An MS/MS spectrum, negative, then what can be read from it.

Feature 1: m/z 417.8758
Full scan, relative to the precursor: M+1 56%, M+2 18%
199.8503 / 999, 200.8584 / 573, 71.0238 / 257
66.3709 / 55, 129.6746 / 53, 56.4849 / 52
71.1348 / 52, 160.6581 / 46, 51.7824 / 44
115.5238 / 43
Likely inorganic or metal-containing ion. This scan alone may not settle the call. Confidence 0.78. It comes off at 3.3 min. Energy setting: 21.5.

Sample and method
Species: Solanum lycopersicum
MS platform: Thermo Q Exactive Plus Orbitrap
Material: roots
Strain: Moneymaker
Extract: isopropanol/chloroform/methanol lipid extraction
Method: C30 reversed phase, negative mode
Treatment: control (no waterlogging)
Sample: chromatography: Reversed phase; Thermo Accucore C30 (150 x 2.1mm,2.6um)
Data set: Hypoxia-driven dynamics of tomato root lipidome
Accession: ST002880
